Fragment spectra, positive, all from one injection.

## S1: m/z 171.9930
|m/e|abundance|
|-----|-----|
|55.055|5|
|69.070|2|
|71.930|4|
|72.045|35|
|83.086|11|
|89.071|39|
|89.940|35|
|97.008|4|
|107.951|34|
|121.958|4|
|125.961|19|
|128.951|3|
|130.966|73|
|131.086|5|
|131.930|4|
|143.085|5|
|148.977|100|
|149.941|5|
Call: Reads as inorganic or metal-containing ion. Observed at 4.2 min.

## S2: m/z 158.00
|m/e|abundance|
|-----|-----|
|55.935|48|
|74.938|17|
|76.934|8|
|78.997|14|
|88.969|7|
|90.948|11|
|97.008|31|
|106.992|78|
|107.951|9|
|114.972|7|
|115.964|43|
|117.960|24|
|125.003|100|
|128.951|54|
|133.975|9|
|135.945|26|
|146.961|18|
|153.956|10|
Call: Reads as inorganic or metal-containing ion. Observed at 4.2 min.

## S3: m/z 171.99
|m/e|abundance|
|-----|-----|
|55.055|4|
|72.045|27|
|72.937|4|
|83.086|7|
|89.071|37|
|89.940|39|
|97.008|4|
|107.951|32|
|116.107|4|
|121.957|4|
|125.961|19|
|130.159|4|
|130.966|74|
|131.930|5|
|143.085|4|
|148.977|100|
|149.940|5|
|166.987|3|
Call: Reads as inorganic or metal-containing ion. Observed at 4.0 min.

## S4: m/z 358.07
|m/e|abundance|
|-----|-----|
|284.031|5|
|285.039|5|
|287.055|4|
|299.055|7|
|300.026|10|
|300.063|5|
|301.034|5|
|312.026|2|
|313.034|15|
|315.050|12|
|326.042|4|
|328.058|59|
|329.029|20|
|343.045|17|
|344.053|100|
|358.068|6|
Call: Probably not a sample metabolite as such: iron adduct ion, FeC14H22O7+. Observed at 4.3 min.

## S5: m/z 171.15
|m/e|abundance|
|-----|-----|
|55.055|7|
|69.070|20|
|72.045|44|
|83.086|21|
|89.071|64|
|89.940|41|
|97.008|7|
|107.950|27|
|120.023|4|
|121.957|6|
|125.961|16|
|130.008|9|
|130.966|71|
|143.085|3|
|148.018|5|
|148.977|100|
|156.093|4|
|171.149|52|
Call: By mass alone: 89.071 C3H9N2O+, 83.086 C6H11+, 72.045 C3H6NO+, 69.070 C5H9+, 55.055 C4H7+. No formula scored well. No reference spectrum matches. Observed at 4.1 min.

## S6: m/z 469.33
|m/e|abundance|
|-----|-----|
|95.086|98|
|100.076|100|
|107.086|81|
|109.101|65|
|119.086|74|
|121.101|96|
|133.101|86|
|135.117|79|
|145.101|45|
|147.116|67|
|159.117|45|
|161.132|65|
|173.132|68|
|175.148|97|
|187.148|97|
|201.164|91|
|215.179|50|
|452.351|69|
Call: By mass alone: 161.132 C12H17+, 159.117 C12H15+, 145.101 C11H13+, 133.101 C10H13+, 119.086 C9H11+, 109.101 C8H13+, 107.086 C8H11+, 100.076 C5H10NO+, 95.086 C7H11+. No formula scored well. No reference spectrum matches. Observed at 4.1 min.

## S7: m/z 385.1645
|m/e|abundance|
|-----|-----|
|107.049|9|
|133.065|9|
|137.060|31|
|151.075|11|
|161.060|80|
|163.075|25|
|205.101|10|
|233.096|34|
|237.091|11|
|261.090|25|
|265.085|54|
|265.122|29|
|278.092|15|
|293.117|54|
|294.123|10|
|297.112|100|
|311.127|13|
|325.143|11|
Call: By mass alone: 107.049 C7H7O+. No formula scored well. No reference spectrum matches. Observed at 3.9 min.

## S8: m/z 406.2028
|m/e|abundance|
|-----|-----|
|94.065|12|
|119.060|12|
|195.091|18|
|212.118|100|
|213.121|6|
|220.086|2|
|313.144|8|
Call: By mass alone: 119.060 C7H7N2+, 94.065 C6H8N+. No formula scored well. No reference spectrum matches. Observed at 4.1 min.

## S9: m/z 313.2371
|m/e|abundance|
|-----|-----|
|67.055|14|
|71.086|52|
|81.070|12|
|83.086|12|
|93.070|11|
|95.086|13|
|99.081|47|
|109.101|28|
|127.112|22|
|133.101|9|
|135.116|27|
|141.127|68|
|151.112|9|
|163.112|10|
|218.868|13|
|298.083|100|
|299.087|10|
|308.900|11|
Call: By mass alone: 141.127 C9H17O+, 127.112 C8H15O+, 109.101 C8H13+, 99.081 C6H11O+, 95.086 C7H11+, 93.070 C7H9+, 83.086 C6H11+, 81.070 C6H9+, 71.086 C5H11+, 67.055 C5H7+. No formula scored well. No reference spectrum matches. Observed at 4.0 min.

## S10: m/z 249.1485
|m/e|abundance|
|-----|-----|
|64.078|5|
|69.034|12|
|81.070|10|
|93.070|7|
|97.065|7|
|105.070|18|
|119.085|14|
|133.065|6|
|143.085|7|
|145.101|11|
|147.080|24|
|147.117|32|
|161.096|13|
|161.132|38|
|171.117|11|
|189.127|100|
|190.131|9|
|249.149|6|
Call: By mass alone: 171.117 C13H15+, 161.132 C12H17+, 147.117 C11H15+, 145.101 C11H13+, 143.085 C11H11+, 119.085 C9H11+, 105.070 C8H9+, 97.065 C6H9O+, 93.070 C7H9+, 81.070 C6H9+, 69.034 C4H5O+. No formula scored well. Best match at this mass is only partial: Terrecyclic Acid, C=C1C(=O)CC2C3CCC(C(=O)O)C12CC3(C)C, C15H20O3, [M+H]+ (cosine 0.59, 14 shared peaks). Observed at 3.9 min.

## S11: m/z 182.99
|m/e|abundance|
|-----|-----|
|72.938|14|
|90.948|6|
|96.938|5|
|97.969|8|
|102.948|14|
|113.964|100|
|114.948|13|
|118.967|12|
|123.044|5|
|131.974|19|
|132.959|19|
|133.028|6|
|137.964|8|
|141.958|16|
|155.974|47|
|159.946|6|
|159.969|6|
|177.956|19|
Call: Reads as inorganic or metal-containing ion. Observed at 4.1 min.

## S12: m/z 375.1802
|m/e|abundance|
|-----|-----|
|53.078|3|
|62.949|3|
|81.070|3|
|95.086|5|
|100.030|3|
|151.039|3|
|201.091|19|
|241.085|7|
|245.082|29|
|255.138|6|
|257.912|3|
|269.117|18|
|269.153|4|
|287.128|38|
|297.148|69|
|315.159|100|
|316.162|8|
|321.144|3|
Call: No formula scored well. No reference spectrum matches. Observed at 4.1 min.

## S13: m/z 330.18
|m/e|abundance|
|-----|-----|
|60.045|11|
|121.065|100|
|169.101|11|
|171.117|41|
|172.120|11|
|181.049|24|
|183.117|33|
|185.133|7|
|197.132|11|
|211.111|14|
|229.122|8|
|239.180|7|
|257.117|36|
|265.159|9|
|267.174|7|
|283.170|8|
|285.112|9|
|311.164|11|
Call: By mass alone: 171.117 C13H15+, 169.101 C13H13+, 121.065 C8H9O+, 60.045 C2H6NO+. No formula scored well. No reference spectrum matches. Observed at 4.0 min.

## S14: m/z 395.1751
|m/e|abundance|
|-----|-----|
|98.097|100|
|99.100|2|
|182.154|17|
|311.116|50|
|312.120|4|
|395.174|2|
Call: By mass alone: 98.097 C6H12N+. No formula scored well. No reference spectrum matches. Observed at 4.1 min.

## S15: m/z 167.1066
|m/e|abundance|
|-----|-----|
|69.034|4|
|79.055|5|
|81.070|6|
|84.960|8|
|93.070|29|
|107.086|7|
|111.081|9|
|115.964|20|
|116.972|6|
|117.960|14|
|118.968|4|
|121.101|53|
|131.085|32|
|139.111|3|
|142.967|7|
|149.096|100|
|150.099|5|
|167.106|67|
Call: By mass alone: 111.081 C7H11O+, 107.086 C8H11+, 93.070 C7H9+, 81.070 C6H9+, 79.055 C6H7+. No formula scored well. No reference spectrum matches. Observed at 3.9 min.

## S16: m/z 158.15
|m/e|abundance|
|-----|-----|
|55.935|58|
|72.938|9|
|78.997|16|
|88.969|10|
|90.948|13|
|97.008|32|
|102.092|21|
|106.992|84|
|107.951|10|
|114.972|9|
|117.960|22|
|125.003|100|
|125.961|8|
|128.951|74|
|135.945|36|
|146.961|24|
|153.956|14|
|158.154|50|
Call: No formula scored well. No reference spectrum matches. Observed at 4.0 min.

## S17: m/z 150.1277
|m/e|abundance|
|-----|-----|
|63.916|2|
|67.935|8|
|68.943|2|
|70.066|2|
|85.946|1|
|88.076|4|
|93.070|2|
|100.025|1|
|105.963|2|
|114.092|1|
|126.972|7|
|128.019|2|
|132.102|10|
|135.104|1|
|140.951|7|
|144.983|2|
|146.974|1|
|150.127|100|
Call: By mass alone: 93.070 C7H9+, 70.066 C4H8N+. No formula scored well. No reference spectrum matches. Observed at 4.0 min.

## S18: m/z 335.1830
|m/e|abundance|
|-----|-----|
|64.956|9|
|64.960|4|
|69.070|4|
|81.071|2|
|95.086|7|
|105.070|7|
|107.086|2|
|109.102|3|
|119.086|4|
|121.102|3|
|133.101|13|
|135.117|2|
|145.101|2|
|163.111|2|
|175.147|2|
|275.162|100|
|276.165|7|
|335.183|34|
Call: By mass alone: 133.101 C10H13+, 105.070 C8H9+, 95.086 C7H11+. No formula scored well. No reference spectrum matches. Observed at 4.3 min.

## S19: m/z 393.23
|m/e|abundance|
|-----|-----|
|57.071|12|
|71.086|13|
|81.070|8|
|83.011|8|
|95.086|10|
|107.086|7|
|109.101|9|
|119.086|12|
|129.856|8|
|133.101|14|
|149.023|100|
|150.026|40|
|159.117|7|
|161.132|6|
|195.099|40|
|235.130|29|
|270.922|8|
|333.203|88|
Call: By mass alone: 159.117 C12H15+, 133.101 C10H13+, 119.086 C9H11+, 109.101 C8H13+, 107.086 C8H11+, 95.086 C7H11+, 81.070 C6H9+, 71.086 C5H11+, 57.071 C4H9+. No formula scored well. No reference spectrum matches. Observed at 4.2 min.

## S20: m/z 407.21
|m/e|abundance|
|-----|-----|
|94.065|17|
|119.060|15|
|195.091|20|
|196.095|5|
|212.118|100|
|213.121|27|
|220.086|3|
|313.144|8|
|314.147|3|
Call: By mass alone: 119.060 C7H7N2+, 94.065 C6H8N+. No formula scored well. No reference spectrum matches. Observed at 4.1 min.

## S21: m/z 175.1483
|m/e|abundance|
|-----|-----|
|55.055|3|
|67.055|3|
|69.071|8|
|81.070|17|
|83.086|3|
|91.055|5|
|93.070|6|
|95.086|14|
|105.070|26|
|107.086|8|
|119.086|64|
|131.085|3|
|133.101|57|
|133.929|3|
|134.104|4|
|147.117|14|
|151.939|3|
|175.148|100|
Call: By mass alone: 147.117 C11H15+, 133.101 C10H13+, 131.085 C10H11+, 119.086 C9H11+, 107.086 C8H11+, 105.070 C8H9+, 95.086 C7H11+, 93.070 C7H9+, 91.055 C7H7+, 81.070 C6H9+, 69.071 C5H9+. No formula scored well. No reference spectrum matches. Observed at 4.3 min.

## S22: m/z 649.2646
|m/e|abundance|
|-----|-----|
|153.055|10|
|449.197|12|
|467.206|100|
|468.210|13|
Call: By mass alone: 153.055 C8H9O3+. No formula scored well. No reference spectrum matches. Observed at 4.4 min.

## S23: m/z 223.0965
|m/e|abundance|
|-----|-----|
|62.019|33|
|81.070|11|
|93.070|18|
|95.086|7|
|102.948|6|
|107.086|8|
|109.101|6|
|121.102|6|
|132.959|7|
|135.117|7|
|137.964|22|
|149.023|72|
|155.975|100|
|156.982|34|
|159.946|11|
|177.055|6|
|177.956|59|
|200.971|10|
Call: By mass alone: 107.086 C8H11+, 95.086 C7H11+, 93.070 C7H9+, 81.070 C6H9+. No formula scored well. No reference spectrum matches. Observed at 4.2 min.

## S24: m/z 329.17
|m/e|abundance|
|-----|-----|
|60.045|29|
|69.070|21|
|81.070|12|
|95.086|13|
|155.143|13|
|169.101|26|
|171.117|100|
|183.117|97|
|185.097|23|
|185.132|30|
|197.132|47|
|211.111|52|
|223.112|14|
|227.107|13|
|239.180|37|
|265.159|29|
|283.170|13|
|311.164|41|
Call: By mass alone: 171.117 C13H15+, 95.086 C7H11+, 81.070 C6H9+, 69.070 C5H9+, 60.045 C2H6NO+. No formula scored well. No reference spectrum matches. Observed at 4.0 min.

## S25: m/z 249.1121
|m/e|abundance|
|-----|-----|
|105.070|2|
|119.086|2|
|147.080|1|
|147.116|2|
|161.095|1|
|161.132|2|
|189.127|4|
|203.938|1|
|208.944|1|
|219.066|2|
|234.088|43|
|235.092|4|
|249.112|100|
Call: No formula scored well. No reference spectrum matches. Observed at 4.0 min.

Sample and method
Species: Euphorbiaceae
Mass spectrometer: Q-Exactive Plus
Preparation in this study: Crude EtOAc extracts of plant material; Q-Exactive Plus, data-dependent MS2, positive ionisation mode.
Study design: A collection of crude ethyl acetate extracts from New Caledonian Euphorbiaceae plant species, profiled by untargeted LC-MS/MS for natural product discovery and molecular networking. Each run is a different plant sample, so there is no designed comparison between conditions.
Extract: ethyl acetate
Method: Q-Exactive Plus, ddMS2, positive mode
Material: plant crude extract
Setting: New Caledonia
Dataset: New Caledonian Euphorbiaceae part1
Accession: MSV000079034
